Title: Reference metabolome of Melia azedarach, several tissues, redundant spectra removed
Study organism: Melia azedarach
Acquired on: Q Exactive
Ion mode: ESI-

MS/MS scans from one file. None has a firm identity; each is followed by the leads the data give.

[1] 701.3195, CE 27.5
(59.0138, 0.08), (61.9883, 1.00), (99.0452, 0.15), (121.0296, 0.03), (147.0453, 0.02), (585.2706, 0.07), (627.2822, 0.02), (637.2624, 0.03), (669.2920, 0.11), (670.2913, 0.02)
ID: Low-mass fragments fit 99.0452 C5H7O2-, 59.0138 C2H3O2-. No confident formula. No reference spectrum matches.

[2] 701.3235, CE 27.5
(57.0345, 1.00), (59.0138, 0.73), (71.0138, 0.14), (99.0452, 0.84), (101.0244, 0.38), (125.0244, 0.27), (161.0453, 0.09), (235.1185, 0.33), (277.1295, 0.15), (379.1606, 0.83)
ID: Low-mass fragments fit 125.0244 C6H5O3-, 101.0244 C4H5O3-, 99.0452 C5H7O2-, 71.0138 C3H3O2-, 59.0138 C2H3O2-, 57.0345 C3H5O-. No confident formula. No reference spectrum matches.

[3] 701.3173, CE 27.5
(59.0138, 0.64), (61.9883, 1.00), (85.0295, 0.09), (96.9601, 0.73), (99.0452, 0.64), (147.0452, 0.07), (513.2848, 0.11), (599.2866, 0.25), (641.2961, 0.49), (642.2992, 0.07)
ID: Ion formula C37H49O13-; adduct and structure open.

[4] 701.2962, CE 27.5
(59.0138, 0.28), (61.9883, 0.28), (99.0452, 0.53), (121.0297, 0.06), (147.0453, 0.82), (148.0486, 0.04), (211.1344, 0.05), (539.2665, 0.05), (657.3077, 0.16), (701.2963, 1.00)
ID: Neutral losses: CO2 to 657.3077. Formula candidates: C39H40F3N4O5-, score 0.68. If C39H40F3N4O5-: fragment formulas: 657.3077 C38H40F3N4O3-, 211.1344 C12H19O3-, 147.0453 C9H7O2-, 121.0297 C7H5O2-, 99.0452 C5H7O2-, 59.0138 C2H3O2-. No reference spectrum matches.

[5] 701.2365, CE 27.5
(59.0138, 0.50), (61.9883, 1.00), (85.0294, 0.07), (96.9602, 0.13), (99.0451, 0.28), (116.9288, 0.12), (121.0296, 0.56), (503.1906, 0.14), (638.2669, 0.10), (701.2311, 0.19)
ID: Low-mass fragments fit 99.0451 C5H7O2-, 85.0294 C4H5O2-, 59.0138 C2H3O2-. No confident formula. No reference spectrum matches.

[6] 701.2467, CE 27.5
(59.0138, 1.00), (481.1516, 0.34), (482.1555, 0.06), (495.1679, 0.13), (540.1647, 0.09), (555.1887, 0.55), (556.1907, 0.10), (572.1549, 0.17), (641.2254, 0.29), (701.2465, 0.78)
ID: Neutral losses: C6H10O4 to 555.1887. Formula candidates: C35H40F2N2O9P-, score 0.81. If right, neutral C35H41F2N2O9P, [M-H]-. If C35H40F2N2O9P-: fragment formulas: 641.2254 C33H36F2N2O7P-, 540.1647 C32H24F2NO5-, 59.0138 C2H3O2-. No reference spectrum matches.

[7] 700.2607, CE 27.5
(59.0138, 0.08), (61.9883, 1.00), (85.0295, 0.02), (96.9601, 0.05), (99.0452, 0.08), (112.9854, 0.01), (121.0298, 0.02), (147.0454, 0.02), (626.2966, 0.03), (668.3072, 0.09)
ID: Formula candidates: C35H42NO14-, score 0.71. If C35H42NO14-: main product ions: 99.0452 C5H7O2-, 59.0138 C2H3O2-. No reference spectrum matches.

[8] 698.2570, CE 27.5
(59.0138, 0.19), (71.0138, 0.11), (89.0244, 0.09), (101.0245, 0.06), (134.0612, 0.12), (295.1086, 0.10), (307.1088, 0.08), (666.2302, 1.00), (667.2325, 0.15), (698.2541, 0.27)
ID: Likely formula C34H41N3O13 ([M-H]-, ion C34H40N3O13-). Estimated probability 0.77.
Peaks:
  59.0138 = C2H3O2-
  71.0138 = C3H3O2-
  89.0244 = C3H5O3-
  101.0245 = C4H5O3-
  134.0612 = C8H8NO-
  307.1088 = C18H15N2O3-
  666.2302 = C33H36N3O12- loss of CH4O
  698.2541 = C34H40N3O13- (precursor)

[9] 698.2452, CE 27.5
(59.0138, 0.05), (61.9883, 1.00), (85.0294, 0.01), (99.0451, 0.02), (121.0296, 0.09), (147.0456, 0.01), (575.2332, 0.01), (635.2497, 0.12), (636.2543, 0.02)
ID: Formula candidates: C35H40NO14-, score 0.72. If C35H40NO14-: main product ions: 121.0296 C7H5O2-, 59.0138 C2H3O2-. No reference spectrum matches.

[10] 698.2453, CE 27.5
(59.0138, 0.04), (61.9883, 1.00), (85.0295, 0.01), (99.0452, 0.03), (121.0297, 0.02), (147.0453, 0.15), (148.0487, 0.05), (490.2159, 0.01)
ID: Formula candidates: C35H40NO14-, score 0.68. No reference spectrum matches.

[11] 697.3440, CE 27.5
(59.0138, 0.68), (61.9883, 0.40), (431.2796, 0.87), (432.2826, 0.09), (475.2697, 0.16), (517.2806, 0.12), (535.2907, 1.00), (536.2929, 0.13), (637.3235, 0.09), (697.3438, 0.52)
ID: Best ion formula, uncertain: C35H53O14-.

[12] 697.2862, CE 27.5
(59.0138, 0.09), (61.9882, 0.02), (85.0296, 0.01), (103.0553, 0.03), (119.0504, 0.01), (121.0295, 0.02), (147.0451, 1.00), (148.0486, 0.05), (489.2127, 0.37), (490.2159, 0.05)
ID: Best ion formula, uncertain: C37H45O13-. Estimated probability 0.80.
Peaks:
  59.0138 = C2H3O2-
  147.0451 = C9H7O2-
  489.2127 = C26H33O9-

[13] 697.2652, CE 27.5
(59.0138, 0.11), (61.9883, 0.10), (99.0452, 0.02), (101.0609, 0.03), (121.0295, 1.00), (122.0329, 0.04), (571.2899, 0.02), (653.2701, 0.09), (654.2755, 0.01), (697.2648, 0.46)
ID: Best ion formula, uncertain: C40H41O11-. Estimated probability 0.64.
Peaks:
  59.0138 = C2H3O2-
  121.0295 = C7H5O2-
  697.2648 = C40H41O11- (precursor)

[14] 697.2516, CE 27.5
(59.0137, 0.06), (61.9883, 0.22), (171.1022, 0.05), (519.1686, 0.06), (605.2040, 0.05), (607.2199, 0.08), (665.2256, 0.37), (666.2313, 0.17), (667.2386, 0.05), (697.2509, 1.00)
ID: Neutral losses: CH4O to 665.2256. Low-mass fragments fit 59.0137 C2H3O2-. No confident formula. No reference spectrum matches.

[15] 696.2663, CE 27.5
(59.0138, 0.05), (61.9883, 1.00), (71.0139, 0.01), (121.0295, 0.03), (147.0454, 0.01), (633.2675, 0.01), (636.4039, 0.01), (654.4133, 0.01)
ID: Best ion formula, uncertain: C36H42NO13-. Estimated probability 0.59.
Peaks:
  59.0138 = C2H3O2-

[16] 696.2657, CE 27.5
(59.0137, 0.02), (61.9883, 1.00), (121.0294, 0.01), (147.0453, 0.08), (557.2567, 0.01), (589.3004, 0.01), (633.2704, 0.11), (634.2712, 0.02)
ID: Best ion formula, uncertain: C36H42NO13-. Estimated probability 0.59.
Peaks:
  147.0453 = C9H7O2-

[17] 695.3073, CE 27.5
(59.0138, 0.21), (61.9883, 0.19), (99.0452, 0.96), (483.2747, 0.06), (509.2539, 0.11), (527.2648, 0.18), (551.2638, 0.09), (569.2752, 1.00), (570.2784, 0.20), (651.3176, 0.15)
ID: Ion formula C38H47O12-; adduct and structure open.

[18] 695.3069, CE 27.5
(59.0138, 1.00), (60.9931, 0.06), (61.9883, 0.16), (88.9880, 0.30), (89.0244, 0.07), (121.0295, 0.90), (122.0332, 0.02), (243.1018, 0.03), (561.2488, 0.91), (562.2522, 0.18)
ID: Best ion formula, uncertain: C38H47O12-. Estimated probability 0.86.
Peaks:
  59.0138 = C2H3O2-
  60.9931 = CHO3-
  88.9880 = C2HO4-
  89.0244 = C3H5O3-
  121.0295 = C7H5O2-

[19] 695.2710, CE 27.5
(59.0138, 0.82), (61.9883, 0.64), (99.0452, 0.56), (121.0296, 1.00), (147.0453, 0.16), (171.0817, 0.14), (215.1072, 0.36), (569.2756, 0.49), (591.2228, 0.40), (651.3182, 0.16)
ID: Best ion formula, uncertain: C37H43O13-. Estimated probability 0.80.
Peaks:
  59.0138 = C2H3O2-
  99.0452 = C5H7O2-
  121.0296 = C7H5O2-
  147.0453 = C9H7O2-
  171.0817 = C12H11O-

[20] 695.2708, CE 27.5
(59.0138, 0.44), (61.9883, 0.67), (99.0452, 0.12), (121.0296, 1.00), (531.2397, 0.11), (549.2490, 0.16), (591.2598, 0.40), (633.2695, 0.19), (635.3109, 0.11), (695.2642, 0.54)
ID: Low-mass fragments fit 99.0452 C5H7O2-, 59.0138 C2H3O2-. No confident formula. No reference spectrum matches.

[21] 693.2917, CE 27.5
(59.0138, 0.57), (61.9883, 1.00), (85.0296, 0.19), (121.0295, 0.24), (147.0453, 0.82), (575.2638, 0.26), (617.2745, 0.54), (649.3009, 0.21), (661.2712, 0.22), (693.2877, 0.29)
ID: Best ion formula, uncertain: C38H45O12-.

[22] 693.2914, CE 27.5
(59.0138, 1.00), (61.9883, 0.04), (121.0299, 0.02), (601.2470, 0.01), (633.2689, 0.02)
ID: Best ion formula, uncertain: C38H45O12-. Estimated probability 0.71.
Peaks:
  59.0138 = C2H3O2-

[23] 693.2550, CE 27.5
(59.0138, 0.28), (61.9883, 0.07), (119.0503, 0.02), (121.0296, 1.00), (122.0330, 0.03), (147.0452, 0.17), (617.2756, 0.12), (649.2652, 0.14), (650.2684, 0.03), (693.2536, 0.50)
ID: Neutral losses: CO2 to 649.2652. Low-mass fragments fit 59.0138 C2H3O2-. No confident formula. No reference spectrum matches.

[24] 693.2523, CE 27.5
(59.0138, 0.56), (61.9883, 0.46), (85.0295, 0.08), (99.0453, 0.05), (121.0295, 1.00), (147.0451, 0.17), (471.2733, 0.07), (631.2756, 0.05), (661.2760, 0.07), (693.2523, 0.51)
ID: Low-mass fragments fit 85.0295 C4H5O2-, 59.0138 C2H3O2-. Formula candidates: C32H41N2O15-, score 0.11. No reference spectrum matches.

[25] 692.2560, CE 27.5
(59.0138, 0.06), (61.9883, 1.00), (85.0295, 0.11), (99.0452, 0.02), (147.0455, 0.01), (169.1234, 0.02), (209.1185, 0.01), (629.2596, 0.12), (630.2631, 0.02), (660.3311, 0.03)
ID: Low-mass fragments fit 85.0295 C4H5O2-, 59.0138 C2H3O2-. Formula candidates: C26H47NO18P-, score 0.46. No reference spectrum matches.

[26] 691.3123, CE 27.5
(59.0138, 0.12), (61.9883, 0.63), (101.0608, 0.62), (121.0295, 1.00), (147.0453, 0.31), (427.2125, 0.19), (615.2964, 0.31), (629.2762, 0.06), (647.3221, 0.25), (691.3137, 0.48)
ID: Best ion formula, uncertain: C39H47O11-. Estimated probability 0.58.
Peaks:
  59.0138 = C2H3O2-
  101.0608 = C5H9O2-
  121.0295 = C7H5O2-
  147.0453 = C9H7O2-
  427.2125 = C25H31O6-
  615.2964 = C37H43O8- loss of C2H4O3
  629.2762 = C37H41O9- loss of C2H6O2
  647.3221 = C38H47O9- loss of CO2
  691.3137 = C39H47O11- (precursor)

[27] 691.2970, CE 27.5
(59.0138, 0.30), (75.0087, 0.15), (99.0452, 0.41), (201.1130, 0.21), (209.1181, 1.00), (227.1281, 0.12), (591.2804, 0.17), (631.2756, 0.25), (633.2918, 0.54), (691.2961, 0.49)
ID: Best ion formula, uncertain: C35H47O14-. Estimated probability 0.85.
Peaks:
  59.0138 = C2H3O2-
  75.0087 = C2H3O3-
  99.0452 = C5H7O2-
  201.1130 = C10H17O4-
  209.1181 = C12H17O3-
  633.2918 = C33H45O12- loss of C2H2O2
  691.2961 = C35H47O14- (precursor)

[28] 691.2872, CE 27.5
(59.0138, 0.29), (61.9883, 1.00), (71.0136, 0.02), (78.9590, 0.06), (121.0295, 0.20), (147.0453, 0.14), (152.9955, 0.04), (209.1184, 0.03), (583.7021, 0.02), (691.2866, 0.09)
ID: Low-mass fragments fit 121.0295 C7H5O2-, 59.0138 C2H3O2-. No confident formula. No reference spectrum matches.

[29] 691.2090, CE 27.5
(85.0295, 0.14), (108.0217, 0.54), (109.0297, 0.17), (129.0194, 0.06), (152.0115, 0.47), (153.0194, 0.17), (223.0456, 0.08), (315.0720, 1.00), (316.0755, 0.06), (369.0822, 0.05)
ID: Best ion formula, uncertain: C29H39O19-. Estimated probability 0.51.
Peaks:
  85.0295 = C4H5O2-
  108.0217 = C6H4O2-•
  109.0297 = C6H5O2-
  129.0194 = C5H5O4-
  152.0115 = C7H4O4-•
  153.0194 = C7H5O4-
  223.0456 = C7H11O8-
  315.0720 = C13H15O9-

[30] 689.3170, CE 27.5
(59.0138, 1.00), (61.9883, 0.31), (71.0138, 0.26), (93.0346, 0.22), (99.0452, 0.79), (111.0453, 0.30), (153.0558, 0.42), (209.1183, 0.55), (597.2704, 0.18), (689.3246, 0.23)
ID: Best ion formula, uncertain: C36H49O13-. Estimated probability 0.58.
Peaks:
  59.0138 = C2H3O2-
  71.0138 = C3H3O2-
  93.0346 = C6H5O-
  99.0452 = C5H7O2-
  111.0453 = C6H7O2-
  153.0558 = C8H9O3-
  209.1183 = C12H17O3-
  597.2704 = C33H41O10- loss of C3H8O3
  689.3246 = C36H49O13- (precursor)
